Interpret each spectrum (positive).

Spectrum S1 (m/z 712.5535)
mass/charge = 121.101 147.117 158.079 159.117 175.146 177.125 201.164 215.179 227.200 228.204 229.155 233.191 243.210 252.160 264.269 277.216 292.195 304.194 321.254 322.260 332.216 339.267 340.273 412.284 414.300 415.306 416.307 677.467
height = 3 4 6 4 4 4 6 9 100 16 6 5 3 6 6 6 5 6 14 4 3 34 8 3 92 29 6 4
Likely formula C44H73NO6 ([M+H]+, ion C44H74NO6+). This scan alone may not settle the call. Retention time: 9.5 min.
Candidates for C44H73NO6 [M+H]+, with the chance of each: 34% CCCCCC=CCC=CCCCCCCCC(=O)OC1CCC2(C)C(CCC3C2CC(O)C2(C)C(C(C)CCC(=O)NCC(=O)O)CCC32)C1 | 4% CCCCCC=CCC=CCCCCCCCC(=O)OC1CCC2(C)C(C1)CC(O)C1C2CCC2(C)C(C(C)CCC(=O)NCC(=O)O)CCC12 (in silico) | 62% not listed
Assigned peaks: 201.164 C15H21+ | 215.179 C16H23+ | 227.200 C14H27O2+ | 264.269 C18H34N+ | 277.216 C18H29O2+ | 339.267 C24H35O+ | 414.300 C26H40NO3+

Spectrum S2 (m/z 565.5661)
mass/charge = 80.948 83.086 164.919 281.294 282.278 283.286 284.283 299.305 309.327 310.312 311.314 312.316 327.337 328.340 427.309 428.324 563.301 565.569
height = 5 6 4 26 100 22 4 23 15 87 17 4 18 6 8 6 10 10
Ion formula probably C36H73N2O2+. The call may need more than this one scan. Retention time: 9.3 min.
Candidates for C36H72N2O2 [M+H]+, with the chance of each: 11% N-[2-(hexadecanoylamino)ethyl]octadecanamide, CCCCCCCCCCCCCCCCCC(=O)NCCNC(=O)CCCCCCCCCCCCCCC | 5% CCCCCCCCCCCCCCCC(=O)NCCN(CC)C(=O)CCCCCCCCCCCCCCC (in silico) | 84% not listed
Assigned peaks: 83.086 C6H11+ | 281.294 C18H37N2+ | 282.278 C18H36NO+ | 299.305 C18H39N2O+ | 327.337 C20H43N2O+ | 565.569 precursor

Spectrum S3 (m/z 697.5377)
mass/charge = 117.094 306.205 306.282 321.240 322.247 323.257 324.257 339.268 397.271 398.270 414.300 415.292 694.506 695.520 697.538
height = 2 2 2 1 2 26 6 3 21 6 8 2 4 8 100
Likely formula C42H74O6 ([M+Na]+, ion C42H74NaO6+). Likely class: Steroids and steroid derivatives. Retention time: 9.5 min.
Candidates for C42H74O6 [M+Na]+, with the chance of each: 14% CCCCCCC(O)CCCCCCCCCCC(=O)OC1CCC2(C)C(CCC3C2CC(O)C2(C)C(C(C)CCC(=O)O)CCC32)C1 (in silico) | 4% CCCCCCC(O)CCCCCCCCCCC(=O)OC1CCC2(C)C(C1)CC(O)C1C2CCC2(C)C(C(C)CCC(=O)O)CCC12 (in silico) | 82% not listed
Assigned peaks: 321.240 C18H34NaO3+ | 323.257 C20H35O3+ | 339.268 C24H35O+ | 397.271 C24H38NaO3+ | 697.538 precursor

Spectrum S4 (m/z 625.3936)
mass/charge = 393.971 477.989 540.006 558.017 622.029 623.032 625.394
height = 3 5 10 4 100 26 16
Ion formula probably C34H57O10+. The call may need more than this one scan. Much of the strong signal is not assigned to this ion. Retention time: 9.6 min.

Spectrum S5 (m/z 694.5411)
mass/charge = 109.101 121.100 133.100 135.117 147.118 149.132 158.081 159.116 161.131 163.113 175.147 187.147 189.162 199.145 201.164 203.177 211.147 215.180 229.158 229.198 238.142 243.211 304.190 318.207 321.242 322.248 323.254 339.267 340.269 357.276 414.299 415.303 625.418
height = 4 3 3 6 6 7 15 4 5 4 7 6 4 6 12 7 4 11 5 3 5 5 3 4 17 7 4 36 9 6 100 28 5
Tentatively CCCCCC=CCC=CCCCCCCCC(=O)OC1CCC2(C)C(CCC3C2CC(O)C2(C)C(C(C)CCC(=O)NCC(=O)O)CCC32)C1 or a related isomer (C44H73NO6, [M+H-H2O]+). Retention time: 9.6 min.
Candidates for C44H73NO6 [M+H-H2O]+, with the chance of each: 56% CCCCCC=CCC=CCCCCCCCC(=O)OC1CCC2(C)C(CCC3C2CC(O)C2(C)C(C(C)CCC(=O)NCC(=O)O)CCC32)C1 | 44% not listed
Assigned peaks: 135.117 C10H15+ | 149.132 C11H17+ | 158.081 C7H12NO3+ | 161.131 C12H17+ | 175.147 C13H19+ | 187.147 C14H19+ | 201.164 C15H21+ | 229.158 C16H21O+ | 243.211 C18H27+ | 321.242 C20H33O3+ | 339.267 C24H35O+ | 414.299 C26H40NO3+

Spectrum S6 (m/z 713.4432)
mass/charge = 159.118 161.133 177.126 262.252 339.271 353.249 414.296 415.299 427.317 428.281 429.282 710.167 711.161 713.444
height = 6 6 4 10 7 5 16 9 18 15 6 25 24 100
Ion formula probably C36H66NaO12+. This ion alone may not settle the call. Retention time: 9.3 min.

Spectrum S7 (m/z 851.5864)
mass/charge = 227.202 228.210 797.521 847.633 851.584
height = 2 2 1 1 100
Composition C46H84NaO12+; not identified further. This ion alone may not settle the call. Retention time: 9.4 min.

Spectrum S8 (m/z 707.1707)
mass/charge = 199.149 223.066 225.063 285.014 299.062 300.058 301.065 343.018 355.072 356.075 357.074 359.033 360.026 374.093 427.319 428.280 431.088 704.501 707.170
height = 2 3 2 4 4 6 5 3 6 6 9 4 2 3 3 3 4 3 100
Reads as siloxane background ion. This scan alone may not settle the call. Retention time: 9.3 min.

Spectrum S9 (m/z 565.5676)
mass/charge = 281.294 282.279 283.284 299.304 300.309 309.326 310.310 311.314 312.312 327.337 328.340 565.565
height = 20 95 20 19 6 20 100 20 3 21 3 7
Likely N-[2-(hexadecanoylamino)ethyl]octadecanamide, CCCCCCCCCCCCCCCCCC(=O)NCCNC(=O)CCCCCCCCCCCCCCC or a close isomer (C36H72N2O2, [M+H]+). Retention time: 9.4 min.
Candidates for C36H72N2O2 [M+H]+, with the chance of each: 73% N-[2-(hexadecanoylamino)ethyl]octadecanamide, CCCCCCCCCCCCCCCCCC(=O)NCCNC(=O)CCCCCCCCCCCCCCC | 27% not listed
Assigned peaks: 281.294 C18H37N2+ | 282.279 C18H36NO+ | 299.304 C18H39N2O+ | 309.326 C20H41N2+ | 310.310 C20H40NO+ | 327.337 C20H43N2O+ | 565.565 precursor

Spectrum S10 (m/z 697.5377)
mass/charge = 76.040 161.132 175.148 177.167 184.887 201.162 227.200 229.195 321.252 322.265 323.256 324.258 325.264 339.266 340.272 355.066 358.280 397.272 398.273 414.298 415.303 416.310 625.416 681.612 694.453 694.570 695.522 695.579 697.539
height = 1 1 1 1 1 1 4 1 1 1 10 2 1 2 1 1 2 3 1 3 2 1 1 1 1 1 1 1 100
Likely formula C42H74O6 ([M+Na]+, ion C42H74NaO6+). Likely class: Steroids and steroid derivatives. This scan alone may not settle the call. Retention time: 9.6 min.
Candidates for C42H74O6 [M+Na]+, with the chance of each: 10% CCCCCCC(O)CCCCCCCCCCC(=O)OC1CCC2(C)C(CCC3C2CC(O)C2(C)C(C(C)CCC(=O)O)CCC32)C1 (in silico) | 3% CCCCCCC(O)CCCCCCCCCCC(=O)OC1CCC2(C)C(C1)CC(O)C1C2CCC2(C)C(C(C)CCC(=O)O)CCC12 (in silico) | 87% not listed
Assigned peaks: 161.132 C12H17+ | 175.148 C13H19+ | 227.200 C14H27O2+ | 229.195 C17H25+ | 323.256 C20H35O3+ | 697.539 precursor

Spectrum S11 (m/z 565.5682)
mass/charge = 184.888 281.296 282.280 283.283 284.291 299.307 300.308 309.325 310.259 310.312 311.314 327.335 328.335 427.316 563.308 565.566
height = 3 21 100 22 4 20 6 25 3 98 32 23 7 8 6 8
Ion formula probably C36H73N2O2+. The call may need more than this one scan. Retention time: 9.3 min.

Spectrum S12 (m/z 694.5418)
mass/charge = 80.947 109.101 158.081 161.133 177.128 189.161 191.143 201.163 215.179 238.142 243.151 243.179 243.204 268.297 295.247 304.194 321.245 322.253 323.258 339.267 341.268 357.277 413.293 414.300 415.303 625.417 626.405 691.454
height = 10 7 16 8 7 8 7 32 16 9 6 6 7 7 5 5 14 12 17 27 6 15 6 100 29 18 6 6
Tentatively CCCCCC=CCC=CCCCCCCCC(=O)OC1CCC2(C)C(CCC3C2CC(O)C2(C)C(C(C)CCC(=O)NCC(=O)O)CCC32)C1 or a related isomer (C44H73NO6, [M+H-H2O]+). This scan alone may not settle the call. Retention time: 9.6 min.
Candidates for C44H73NO6 [M+H-H2O]+, with the chance of each: 53% CCCCCC=CCC=CCCCCCCCC(=O)OC1CCC2(C)C(CCC3C2CC(O)C2(C)C(C(C)CCC(=O)NCC(=O)O)CCC32)C1 | 47% not listed
Assigned peaks: 109.101 C8H13+ | 158.081 C7H12NO3+ | 191.143 C13H19O+ | 201.163 C15H21+ | 215.179 C16H23+ | 321.245 C23H31N+• | 322.253 C23H32N+ | 323.258 C20H35O3+ | 339.267 C24H35O+ | 341.268 C20H37O4+ | 357.277 C24H37O2+ | 414.300 C26H40NO3+

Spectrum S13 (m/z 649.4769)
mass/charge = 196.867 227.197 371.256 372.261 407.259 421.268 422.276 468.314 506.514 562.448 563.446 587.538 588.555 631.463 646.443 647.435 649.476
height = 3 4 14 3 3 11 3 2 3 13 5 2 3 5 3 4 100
Composition C35H66N2NaO7+; not identified further. This scan alone may not settle the call. Retention time: 9.6 min.

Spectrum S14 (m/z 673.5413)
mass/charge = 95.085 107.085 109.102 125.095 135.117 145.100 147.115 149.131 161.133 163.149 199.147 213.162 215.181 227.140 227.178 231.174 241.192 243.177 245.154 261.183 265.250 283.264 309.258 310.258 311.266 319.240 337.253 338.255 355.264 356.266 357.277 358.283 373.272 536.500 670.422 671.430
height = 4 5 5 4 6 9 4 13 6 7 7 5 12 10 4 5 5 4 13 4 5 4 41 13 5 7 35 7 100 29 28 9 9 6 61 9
Ion formula probably C42H73O6+. Retention time: 9.4 min.

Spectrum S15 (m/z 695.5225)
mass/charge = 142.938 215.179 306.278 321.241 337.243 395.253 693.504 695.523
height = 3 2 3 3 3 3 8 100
Ion formula probably C42H72NaO6+. Retention time: 9.4 min.

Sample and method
Organism: Homo sapiens
Instrument: maXis
Preparation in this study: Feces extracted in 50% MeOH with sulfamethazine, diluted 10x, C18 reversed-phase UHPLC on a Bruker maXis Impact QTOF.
Sample: material: feces; method: C18 RP-UHPLC, Bruker maXis Impact; extract: 50% methanol; clinical group: HIV infection with opioid and methamphetamine addiction; treatment: with buffer
Project: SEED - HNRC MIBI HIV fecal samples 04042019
